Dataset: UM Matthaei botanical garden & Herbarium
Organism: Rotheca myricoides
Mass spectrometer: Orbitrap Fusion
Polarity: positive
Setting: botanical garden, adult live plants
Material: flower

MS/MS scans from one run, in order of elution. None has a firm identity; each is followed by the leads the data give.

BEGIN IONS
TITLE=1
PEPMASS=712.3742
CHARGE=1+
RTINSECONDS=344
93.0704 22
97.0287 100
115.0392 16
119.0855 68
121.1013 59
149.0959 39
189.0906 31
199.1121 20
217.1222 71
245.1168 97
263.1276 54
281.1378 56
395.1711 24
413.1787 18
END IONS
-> By mass alone: 149.0959 C10H13O+, 121.1013 C9H13+, 119.0855 C9H11+, 115.0392 C5H7O3+, 97.0287 C5H5O2+, 93.0704 C7H9+.

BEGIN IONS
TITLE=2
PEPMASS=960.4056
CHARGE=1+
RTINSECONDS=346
121.1014 3
151.0752 5 C9H11O2+
159.0439 21 C10H7O2+
161.0595 100 C10H9O2+
167.1064 8 C10H15O2+
179.0700 69 C10H11O3+
197.0806 17 C10H13O4+
239.0908 8 C12H15O5+
257.1016 3
323.1118 5 C16H19O7+
329.1743 5 C20H25O4+
341.1224 5 C16H21O8+
END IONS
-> Ion formula probably C44H66NO22+. Estimated probability 0.51.

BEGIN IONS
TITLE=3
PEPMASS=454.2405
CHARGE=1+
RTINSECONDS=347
55.0565 4
55.9183 4
70.8895 5
119.9686 5
171.8802 5
306.2398 17 C17H33NNaO2+
322.2354 16 C17H33NNaO3+
368.2394 34 C18H35NNaO5+ loss of C3H2O3
393.2242 16 C20H34NaO6+ loss of CH3NO2
409.2203 8 C20H34NaO7+ loss of CH3NO
410.2528 7
454.2410 100 precursor
END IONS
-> C21H37NNaO8+; most likely C21H37NO8 as [M+Na]+. No structure assigned. Another ion of the same compound would help confirm this. Estimated probability 0.87.

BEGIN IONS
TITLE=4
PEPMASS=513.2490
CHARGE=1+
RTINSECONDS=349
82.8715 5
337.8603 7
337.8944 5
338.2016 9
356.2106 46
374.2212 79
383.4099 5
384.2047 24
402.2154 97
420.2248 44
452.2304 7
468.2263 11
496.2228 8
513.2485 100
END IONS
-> Ion formula probably C29H37O8+. A better scan would help confirm this.

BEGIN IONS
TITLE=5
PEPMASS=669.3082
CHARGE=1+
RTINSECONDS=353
183.0981 9
203.0527 17 C6H12NaO6+
207.0989 10 C10H16NaO3+
231.0636 7 C11H12NaO4+
305.1353 11 C15H22NaO5+
306.1113 10
329.1362 14 C17H22NaO5+
387.1781 11 C20H28NaO6+
411.1273 8
415.1746 9
485.1967 33
489.2456 27 C25H38NaO8+
595.2343 6 C27H40NaO13+ loss of C4H10O
669.3085 100 precursor
END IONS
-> Ion formula probably C31H50NaO14+. Another ion of the same compound would help confirm this. Estimated probability 0.50.

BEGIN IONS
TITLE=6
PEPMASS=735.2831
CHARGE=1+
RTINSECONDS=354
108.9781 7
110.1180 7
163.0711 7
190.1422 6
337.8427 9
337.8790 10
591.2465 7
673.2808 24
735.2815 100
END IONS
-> The ion is C34H48NaO16+. A better scan would help confirm this.

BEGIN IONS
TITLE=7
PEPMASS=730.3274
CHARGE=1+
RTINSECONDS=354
93.0702 21 C7H9+
97.0287 100 C5H5O2+
119.0857 38 C9H11+
121.1012 66 C9H13+
127.0392 37 C6H7O3+
145.0493 18 C6H9O4+
149.0959 59 C10H13O+
163.0602 16 C6H11O5+
189.0907 24 C12H13O2+
199.1115 18 C14H15O+
217.1221 50 C14H17O2+
245.1166 51 C15H17O3+
263.1274 25 C15H19O4+
281.1385 35 C15H21O5+
END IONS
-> Ion formula probably C34H52NO16+. Estimated probability 0.61.

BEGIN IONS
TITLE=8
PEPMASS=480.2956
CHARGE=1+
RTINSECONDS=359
74.0242 11 C2H4NO2+
107.0495 7 C7H7O+
121.0647 63 C8H9O+
148.0756 23 C9H10NO+
194.0809 100 C10H12NO3+
227.1991 8
298.2367 30 C17H32NO3+
337.8312 7
337.8657 13
344.2431 19 C18H34NO5+
364.7763 6
416.2784 14 C25H38NO4+ loss of CH2O2 + H2O
462.2900 26
480.2957 55 precursor
END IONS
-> Ion formula probably C26H42NO7+. Estimated probability 0.82.

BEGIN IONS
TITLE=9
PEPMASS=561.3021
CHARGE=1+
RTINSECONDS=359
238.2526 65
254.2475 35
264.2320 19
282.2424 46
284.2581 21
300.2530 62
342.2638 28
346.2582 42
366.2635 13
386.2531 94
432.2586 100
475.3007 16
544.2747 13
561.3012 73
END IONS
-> Precursor loses NH3 to 544.2747, C3H2O3 to 475.3007, C5H7NO3 to 432.2586. Candidate ion formulas, none certain: C26H45N2O11+ (100% of fragment height). Under C26H45N2O11+: fragments: 544.2747 C26H42NO11+, 475.3007 C23H43N2O8+, 432.2586 C21H38NO8+, 386.2531 C20H36NO6+, 366.2635 C21H36NO4+, 346.2582 C18H36NO5+, 342.2638 C19H36NO4+, 300.2530 C17H34NO3+, 284.2581 C17H34NO2+, 282.2424 C17H32NO2+, 264.2320 C17H30NO+, 254.2475 C16H32NO+, 238.2526 C16H32N+.

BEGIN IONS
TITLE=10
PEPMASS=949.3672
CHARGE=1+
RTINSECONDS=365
165.0910 4 C10H13O2+
203.0513 4
234.8881 4
261.0725 10 C12H14NaO5+
279.0836 10 C12H16NaO6+
330.1768 6
365.1198 8 C16H22NaO8+
388.8661 4
441.1363 53 C18H26NaO11+
547.2116 4
607.2352 100 C28H40NaO13+
647.7901 3
942.6573 4
949.3599 29 precursor
END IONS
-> C44H62NaO21+; most likely C44H62O21 as [M+Na]+. No structure assigned. Another ion of the same compound would help confirm this. Estimated probability 0.88.

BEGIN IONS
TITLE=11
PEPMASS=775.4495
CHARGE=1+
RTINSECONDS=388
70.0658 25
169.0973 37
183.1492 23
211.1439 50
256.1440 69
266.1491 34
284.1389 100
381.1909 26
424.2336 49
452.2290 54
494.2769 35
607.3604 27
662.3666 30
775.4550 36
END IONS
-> By mass alone: 169.0973 C8H13N2O2+.

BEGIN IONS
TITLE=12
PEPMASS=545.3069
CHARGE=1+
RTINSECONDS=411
83.0610 10 C4H7N2+
83.0861 9 C6H11+
84.0447 26 C4H6NO+
101.0713 17 C4H9N2O+
102.0550 33 C4H8NO2+
129.0657 72 C5H9N2O2+
130.0497 72 C5H8NO3+
147.0762 100 C5H11N2O3+
231.2109 22 C17H27+
249.2194 29
267.2313 36 C17H31O2+
337.9946 12
381.2265 12 C21H33O6+
416.2611 13
END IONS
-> C26H45N2O10+; most likely C26H44N2O10 as [M+H]+. No structure assigned. Estimated probability 0.87.

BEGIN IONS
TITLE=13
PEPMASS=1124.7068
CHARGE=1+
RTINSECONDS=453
169.0971 21 C8H13N2O2+
282.1815 25 C14H24N3O3+
339.2026 69
424.2893 34
452.2868 72
482.3366 29
523.3593 20
551.3542 93
650.4228 100
763.5048 64
813.4866 32
862.5732 64
912.5490 37
1025.6359 60 C51H97NO15P2+•
END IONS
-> A weak lead: PC 18:0;O, C26H52NO9P, [2M+NH4]+. Another ion of the same compound would help confirm this. Estimated probability 0.69.
